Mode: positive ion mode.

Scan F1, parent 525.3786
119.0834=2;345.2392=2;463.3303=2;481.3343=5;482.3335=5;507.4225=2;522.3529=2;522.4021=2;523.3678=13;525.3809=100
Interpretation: Composition C28H54NaO7+; not identified further. A better scan would help confirm this. Eluted at 497 s.

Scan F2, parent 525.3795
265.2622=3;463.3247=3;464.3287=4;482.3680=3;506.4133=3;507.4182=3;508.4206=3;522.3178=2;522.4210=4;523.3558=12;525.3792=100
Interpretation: Best ion formula, uncertain: C28H54NaO7+. A better scan would help confirm this. Eluted at 498 s.

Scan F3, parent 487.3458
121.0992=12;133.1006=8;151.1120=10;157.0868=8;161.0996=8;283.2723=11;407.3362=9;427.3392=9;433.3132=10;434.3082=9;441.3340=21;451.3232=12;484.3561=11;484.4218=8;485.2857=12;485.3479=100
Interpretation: Mass differences fit 2 H2O to 451.3232, 3 H2O to 433.3132. No formula scored well. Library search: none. Eluted at 498 s.

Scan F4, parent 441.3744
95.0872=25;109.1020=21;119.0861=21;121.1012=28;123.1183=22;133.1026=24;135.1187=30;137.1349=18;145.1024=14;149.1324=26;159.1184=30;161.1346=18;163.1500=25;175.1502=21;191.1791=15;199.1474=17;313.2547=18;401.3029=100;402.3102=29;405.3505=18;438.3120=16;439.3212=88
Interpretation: Small ions: 163.1500 C12H19+, 145.1024 C11H13+, 135.1187 C10H15+, 133.1026 C10H13+, 123.1183 C9H15+, 119.0861 C9H11+, 109.1020 C8H13+, 95.0872 C7H11+. No formula scored well. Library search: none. Eluted at 504 s.

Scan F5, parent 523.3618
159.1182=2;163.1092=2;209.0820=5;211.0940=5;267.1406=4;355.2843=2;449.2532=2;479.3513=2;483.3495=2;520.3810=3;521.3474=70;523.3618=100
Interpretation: Best ion formula, uncertain: C28H52NaO7+. A better scan would help confirm this. Eluted at 514 s.

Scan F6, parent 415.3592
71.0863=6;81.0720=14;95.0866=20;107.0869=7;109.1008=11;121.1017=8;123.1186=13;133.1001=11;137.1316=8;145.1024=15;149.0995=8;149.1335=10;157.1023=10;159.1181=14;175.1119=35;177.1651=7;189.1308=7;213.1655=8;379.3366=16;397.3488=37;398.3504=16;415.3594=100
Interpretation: Ion C28H47O2+, likely [M+H]+ of C28H46O2; structure open. A better scan would help confirm this. (p = 0.75). Eluted at 550 s.
Structure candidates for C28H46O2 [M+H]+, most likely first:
CC(C)CCCC(C)C1CCC2C3C(=O)C4CC45CC(O)CCC5(C)C3CCC12C (0.07)
CCC(C)CCCC(C)C1CCC2C3C(O)C=C4CC(=O)CCC4(C)C3CCC12C (0.05)
CCC(CCCC1CCC2C3C(=O)C=C4CC(O)CCC4(C)C3CCC12C)C(C)C (0.04)
COC1CCC2(C)C(=CC(=O)C3C2CCC2(C)C(C(C)CCCC(C)C)CCC32)C1 (0.03)
CC(C)CCCCC(C)C1CCC2C3C(=O)C=C4CC(O)CCC4(C)C3CCC12C (in silico) (0.03)
none of these (0.78)
Annotated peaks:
71.0863: C5H11+
95.0866: C7H11+
107.0869: C8H11+
109.1008: C8H13+
121.1017: C9H13+
123.1186: C9H15+
133.1001: C10H13+
137.1316: C10H17+
145.1024: C11H13+
149.1335: C11H17+
157.1023: C12H13+
159.1181: C12H15+
175.1119: C12H15O+
177.1651: C13H21+
213.1655: C16H21+
379.3366: C28H43+ (loss of 2 H2O)
397.3488: C28H45O+ (loss of H2O)
415.3594: C28H47O2+ precursor

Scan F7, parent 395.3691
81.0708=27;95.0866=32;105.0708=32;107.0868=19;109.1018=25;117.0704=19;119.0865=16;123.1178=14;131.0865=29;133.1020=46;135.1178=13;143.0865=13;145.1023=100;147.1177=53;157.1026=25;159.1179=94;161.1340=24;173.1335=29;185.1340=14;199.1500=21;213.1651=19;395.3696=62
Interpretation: Ion C29H47+, likely [M+H-2H2O]+ of C29H50O2; structure open. Likely class: Steroids and steroid derivatives. (p = 0.90). Eluted at 555 s.
Annotated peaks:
81.0708: C6H9+
95.0866: C7H11+
105.0708: C8H9+
107.0868: C8H11+
109.1018: C8H13+
117.0704: C9H9+
119.0865: C9H11+
123.1178: C9H15+
131.0865: C10H11+
133.1020: C10H13+
135.1178: C10H15+
143.0865: C11H11+
145.1023: C11H13+
147.1177: C11H15+
157.1026: C12H13+
159.1179: C12H15+
161.1340: C12H17+
173.1335: C13H17+
185.1340: C14H17+
199.1500: C15H19+
213.1651: C16H21+
395.3696: C29H47+ precursor

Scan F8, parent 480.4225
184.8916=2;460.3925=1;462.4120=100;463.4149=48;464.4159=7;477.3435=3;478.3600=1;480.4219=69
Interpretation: Mass differences fit H2O to 462.4120. Ranked ion formulas (unconfirmed): C33H54NO+, score 0.82. Top candidate: [M+H]+ of C33H53NO. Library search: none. Eluted at 558 s.

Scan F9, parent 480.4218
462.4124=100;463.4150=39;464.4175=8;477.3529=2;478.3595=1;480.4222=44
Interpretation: Mass differences fit H2O to 462.4124. Ranked ion formulas (unconfirmed): C33H54NO+, score 0.71. Top candidate: [M+H]+ of C33H53NO. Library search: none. Eluted at 560 s.

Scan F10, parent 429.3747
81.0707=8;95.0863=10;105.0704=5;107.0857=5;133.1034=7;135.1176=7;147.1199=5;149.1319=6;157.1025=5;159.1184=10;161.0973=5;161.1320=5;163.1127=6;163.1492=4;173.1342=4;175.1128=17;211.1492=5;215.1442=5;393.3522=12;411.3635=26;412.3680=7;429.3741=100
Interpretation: Tentatively CCC(CCC(C)C1CCC2C3C(=O)C=C4CC(O)CCC4(C)C3CCC12C)C(C)C or a related isomer (C29H48O2, [M+H]+). Likely class: Steroids and steroid derivatives. (p = 0.50). Eluted at 563 s.
Structure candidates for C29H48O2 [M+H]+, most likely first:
CCC(CCC(C)C1CCC2C3C(=O)C=C4CC(O)CCC4(C)C3CCC12C)C(C)C (0.24)
6alpha-hydroxystigmast-4-en-3-one, CCC(CCC(C)C1CCC2C3CC(O)C4=CC(=O)CCC4(C)C3CCC12C)C(C)C (0.10)
CCC(CCC(C)C1CCC2C3C(C=O)=C4CC(O)CCC4(C)C3CCC12C)C(C)C (0.05)
none of these (0.61)
Annotated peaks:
81.0707: C6H9+
95.0863: C7H11+
105.0704: C8H9+
107.0857: C8H11+
135.1176: C10H15+
149.1319: C11H17+
157.1025: C12H13+
159.1184: C12H15+
161.0973: C11H13O+
161.1320: C12H17+
163.1127: C11H15O+
163.1492: C12H19+
173.1342: C13H17+
175.1128: C12H15O+
211.1492: C16H19+
215.1442: C15H19O+
393.3522: C29H45+ (loss of 2 H2O)
411.3635: C29H47O+ (loss of H2O)
429.3741: C29H49O2+ precursor

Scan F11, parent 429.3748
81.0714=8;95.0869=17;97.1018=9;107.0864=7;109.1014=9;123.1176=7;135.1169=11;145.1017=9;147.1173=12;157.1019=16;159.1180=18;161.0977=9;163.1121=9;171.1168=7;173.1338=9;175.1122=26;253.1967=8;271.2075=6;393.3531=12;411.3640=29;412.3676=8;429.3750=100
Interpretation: Tentatively CCC(CCC(C)C1CCC2C3C(=O)C=C4CC(O)CCC4(C)C3CCC12C)C(C)C or a related isomer (C29H48O2, [M+H]+). Likely class: Steroids and steroid derivatives. (p = 0.51). Eluted at 566 s.
Structure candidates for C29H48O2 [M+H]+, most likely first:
CCC(CCC(C)C1CCC2C3C(=O)C=C4CC(O)CCC4(C)C3CCC12C)C(C)C (0.24)
6alpha-hydroxystigmast-4-en-3-one, CCC(CCC(C)C1CCC2C3CC(O)C4=CC(=O)CCC4(C)C3CCC12C)C(C)C (0.10)
CCC(CCC(C)C1CCC2C3C(C=O)=C4CC(O)CCC4(C)C3CCC12C)C(C)C (0.05)
none of these (0.61)
Annotated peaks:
81.0714: C6H9+
95.0869: C7H11+
97.1018: C7H13+
107.0864: C8H11+
109.1014: C8H13+
123.1176: C9H15+
135.1169: C10H15+
145.1017: C11H13+
147.1173: C11H15+
157.1019: C12H13+
159.1180: C12H15+
161.0977: C11H13O+
163.1121: C11H15O+
171.1168: C13H15+
173.1338: C13H17+
175.1122: C12H15O+
271.2075: C19H27O+
393.3531: C29H45+ (loss of 2 H2O)
411.3640: C29H47O+ (loss of H2O)
429.3750: C29H49O2+ precursor

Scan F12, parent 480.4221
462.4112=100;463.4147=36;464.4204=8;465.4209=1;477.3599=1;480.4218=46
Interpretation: Mass differences fit H2O to 462.4112. Ranked ion formulas (unconfirmed): C33H54NO+, score 0.64. Top candidate: [M+H]+ of C33H53NO. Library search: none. Eluted at 567 s.

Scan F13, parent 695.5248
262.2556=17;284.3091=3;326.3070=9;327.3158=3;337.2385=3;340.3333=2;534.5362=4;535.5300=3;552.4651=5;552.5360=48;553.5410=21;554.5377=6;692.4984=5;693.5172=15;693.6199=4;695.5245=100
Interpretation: Composition C42H72NaO6+; not identified further. This ion alone may not settle the call. Eluted at 576 s.

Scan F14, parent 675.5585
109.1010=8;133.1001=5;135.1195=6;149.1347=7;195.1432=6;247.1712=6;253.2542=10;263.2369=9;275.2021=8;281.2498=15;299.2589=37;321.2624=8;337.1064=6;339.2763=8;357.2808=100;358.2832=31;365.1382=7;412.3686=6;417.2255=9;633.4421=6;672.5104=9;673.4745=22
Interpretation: Ion C42H75O6+, likely [M+H]+ of C42H74O6; structure open. Likely class: Steroids and steroid derivatives. A better scan would help confirm this. (p = 0.83). Eluted at 585 s.
Structure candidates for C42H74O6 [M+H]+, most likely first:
CCCCCCC(O)CCCCCCCCCCC(=O)OC1CCC2(C)C(CCC3C2CC(O)C2(C)C(C(C)CCC(=O)O)CCC32)C1 (in silico) (0.07)
CCCCCCC(O)CCCCCCCCCCC(=O)OC1CCC2(C)C(C1)CC(O)C1C2CCC2(C)C(C(C)CCC(=O)O)CCC12 (in silico) (0.05)
none of these (0.88)
Annotated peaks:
109.1010: C8H13+
133.1001: C10H13+
247.1712: C16H23O2+
253.2542: C17H33O+
263.2369: C18H31O+
275.2021: C18H27O2+
281.2498: C18H33O2+
299.2589: C18H35O3+
321.2624: C17H37O5+
357.2808: C24H37O2+

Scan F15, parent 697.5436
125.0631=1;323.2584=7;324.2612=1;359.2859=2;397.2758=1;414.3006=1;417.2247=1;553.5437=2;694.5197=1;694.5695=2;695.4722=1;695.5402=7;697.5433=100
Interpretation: Best ion formula, uncertain: C42H74NaO6+. This ion alone may not settle the call. Eluted at 592 s.

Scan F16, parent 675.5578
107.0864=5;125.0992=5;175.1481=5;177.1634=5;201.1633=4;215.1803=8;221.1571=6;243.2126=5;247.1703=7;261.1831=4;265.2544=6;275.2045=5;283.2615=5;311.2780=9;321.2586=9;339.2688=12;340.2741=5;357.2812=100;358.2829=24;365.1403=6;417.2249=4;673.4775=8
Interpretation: Ion C42H75O6+, likely [M+H]+ of C42H74O6; structure open. Likely class: Steroids and steroid derivatives. (p = 0.86). Eluted at 593 s.
Structure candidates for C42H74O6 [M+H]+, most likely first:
CCCCCCC(O)CCCCCCCCCCC(=O)OC1CCC2(C)C(CCC3C2CC(O)C2(C)C(C(C)CCC(=O)O)CCC32)C1 (in silico) (0.08)
CCCCCCC(O)CCCCCCCCCCC(=O)OC1CCC2(C)C(C1)CC(O)C1C2CCC2(C)C(C(C)CCC(=O)O)CCC12 (in silico) (0.06)
none of these (0.86)
Annotated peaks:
107.0864: C8H11+
175.1481: C13H19+
177.1634: C13H21+
201.1633: C15H21+
215.1803: C16H23+
243.2126: C18H27+
247.1703: C16H23O2+
265.2544: C18H33O+
283.2615: C18H35O2+
321.2586: C24H33+
339.2688: C24H35O+
357.2812: C24H37O2+

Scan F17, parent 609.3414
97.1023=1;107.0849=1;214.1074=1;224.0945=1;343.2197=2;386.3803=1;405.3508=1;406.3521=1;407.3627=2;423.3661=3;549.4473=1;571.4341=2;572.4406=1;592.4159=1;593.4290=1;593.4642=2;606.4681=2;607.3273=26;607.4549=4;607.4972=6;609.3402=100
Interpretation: Best ion formula, uncertain: C34H50NaO8+. A better scan would help confirm this. Eluted at 598 s.

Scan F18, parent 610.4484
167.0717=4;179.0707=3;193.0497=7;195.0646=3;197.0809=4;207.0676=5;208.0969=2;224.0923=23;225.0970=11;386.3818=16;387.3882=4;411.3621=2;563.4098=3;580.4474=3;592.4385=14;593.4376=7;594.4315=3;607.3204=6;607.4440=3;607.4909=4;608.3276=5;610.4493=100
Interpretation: Mass differences fit H2O to 592.4385. Ranked ion formulas (unconfirmed): C38H60NO5+, score 0.86. Assuming C38H60NO5+: main product ions: 592.4385 C38H58NO4+, 563.4098 C37H55O4+, 411.3621 C29H47O+, 386.3818 C27H48N+, 224.0923 C11H14NO4+, 208.0969 C11H14NO3+, 207.0676 C11H11O4+, 197.0809 C10H13O4+, 195.0646 C10H11O4+, 193.0497 C10H9O4+, 179.0707 C10H11O3+, 167.0717 C9H11O3+. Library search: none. Eluted at 601 s.

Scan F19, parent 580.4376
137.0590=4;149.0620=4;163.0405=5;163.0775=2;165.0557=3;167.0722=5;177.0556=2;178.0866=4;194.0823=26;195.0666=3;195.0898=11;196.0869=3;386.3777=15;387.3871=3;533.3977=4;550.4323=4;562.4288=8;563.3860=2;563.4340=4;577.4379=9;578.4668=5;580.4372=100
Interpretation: Mass differences fit H2O to 562.4288. Ranked ion formulas (unconfirmed): C37H58NO4+, score 0.62; C30H63NO7P+, score 0.38. Assuming C37H58NO4+: fragments: 562.4288 C37H56NO3+, 550.4323 C36H56NO3+, 533.3977 C36H53O3+, 386.3777 C27H48N+, 195.0666 C10H11O4+, 194.0823 C10H12NO3+, 178.0866 C10H12NO2+, 177.0556 C10H9O3+, 167.0722 C9H11O3+, 165.0557 C9H9O3+, 163.0405 C9H7O3+, 137.0590 C8H9O2+. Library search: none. Eluted at 606 s.

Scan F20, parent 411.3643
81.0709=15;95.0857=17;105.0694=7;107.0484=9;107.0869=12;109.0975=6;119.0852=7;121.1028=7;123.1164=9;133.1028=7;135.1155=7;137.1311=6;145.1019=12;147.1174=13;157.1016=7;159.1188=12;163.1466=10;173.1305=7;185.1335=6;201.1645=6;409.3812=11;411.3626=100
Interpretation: Best ion formula, uncertain: C29H47O+. (p = 0.87). Eluted at 609 s.
Structure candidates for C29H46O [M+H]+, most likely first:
22-Dehydroclerosterol, C=C(C)C(C=CC(C)C1CCC2C3CC=C4CC(O)CCC4(C)C3CCC12C)CC (0.05)
Stigmasta-7,22E,25-trien-3beta-ol, C=C(C)C(C=CC(C)C1CCC2C3=CCC4CC(O)CCC4(C)C3CCC21C)CC (0.04)
C=C(C(C)C)C1CC1C(C)C1CCC2C3CC=C4CC(O)CCC4(C)C3CCC12C (0.03)
none of these (0.88)
Annotated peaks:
81.0709: C6H9+
95.0857: C7H11+
105.0694: C8H9+
107.0484: C7H7O+
107.0869: C8H11+
119.0852: C9H11+
121.1028: C9H13+
123.1164: C9H15+
133.1028: C10H13+
145.1019: C11H13+
147.1174: C11H15+
157.1016: C12H13+
159.1188: C12H15+
185.1335: C14H17+
201.1645: C15H21+
411.3626: C29H47O+ precursor

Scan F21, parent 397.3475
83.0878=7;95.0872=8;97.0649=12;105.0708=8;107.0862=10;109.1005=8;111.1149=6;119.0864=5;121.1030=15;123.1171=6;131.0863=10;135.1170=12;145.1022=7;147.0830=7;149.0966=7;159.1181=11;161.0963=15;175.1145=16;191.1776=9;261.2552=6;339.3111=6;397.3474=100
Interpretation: Ion C28H45O+, likely [M+H]+ of C28H44O; structure open. Likely class: Steroids and steroid derivatives. (p = 0.74). Eluted at 618 s.
Structure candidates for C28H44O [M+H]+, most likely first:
CC(C)C(C)CCC(C)C1CCC2C3C=CC4=CC(=O)CCC4(C)C3CCC12C (in silico) (0.08)
CCC(C)CCCC(C)C1CCC2C3=CCC4=CC(=O)CCC4(C)C3CCC21C (0.07)
campesta-3,5-dien-7-one, CC(C)C(C)CCC(C)C1CCC2C3C(=O)C=C4C=CCCC4(C)C3CCC12C (0.06)
none of these (0.79)
Annotated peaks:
95.0872: C7H11+
97.0649: C6H9O+
105.0708: C8H9+
107.0862: C8H11+
109.1005: C8H13+
119.0864: C9H11+
121.1030: C9H13+
123.1171: C9H15+
131.0863: C10H11+
135.1170: C10H15+
145.1022: C11H13+
149.0966: C10H13O+
159.1181: C12H15+
161.0963: C11H13O+
397.3474: C28H45O+ precursor

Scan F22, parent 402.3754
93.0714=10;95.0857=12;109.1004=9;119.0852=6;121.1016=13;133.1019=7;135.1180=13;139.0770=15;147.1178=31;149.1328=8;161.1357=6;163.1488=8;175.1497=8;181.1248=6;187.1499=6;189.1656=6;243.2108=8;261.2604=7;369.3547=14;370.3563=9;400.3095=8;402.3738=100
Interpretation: Ion C27H48NO+, likely [M+H]+ of C27H47NO; structure open. Likely class: Steroids and steroid derivatives. (p = 0.70). Eluted at 619 s.
Structure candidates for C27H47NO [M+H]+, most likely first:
CC(CCCC(C)(C)N)C1CCC2C3CC=C4CC(O)CCC4(C)C3CCC12C (0.09)
CC(C)CCCC(C)C1CCC2C3CC=C4CC(ON)CCC4(C)C3CCC12C (0.08)
CC(CN)CCCC(C)C1CCC2C3CC=C4CC(O)CCC4(C)C3CCC12C (0.05)
CNC(C)(C)CCC(C)C1CCC2C3CC=C4CC(O)CCC4(C)C3CCC12C (0.05)
none of these (0.73)
Annotated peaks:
93.0714: C7H9+
95.0857: C7H11+
109.1004: C8H13+
119.0852: C9H11+
121.1016: C9H13+
133.1019: C10H13+
135.1180: C10H15+
147.1178: C11H15+
149.1328: C11H17+
163.1488: C12H19+
175.1497: C13H19+
187.1499: C14H19+
189.1656: C14H21+
243.2108: C18H27+
261.2604: C19H33+
402.3738: C27H48NO+ precursor

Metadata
Organism: Homo sapiens
Instrument: maXis
Sample: method: C18 RP-UHPLC, positive, Bruker maXis Impact; material: rectal swab; clinical group: pregnant; treatment: before probiotic supplement
Study: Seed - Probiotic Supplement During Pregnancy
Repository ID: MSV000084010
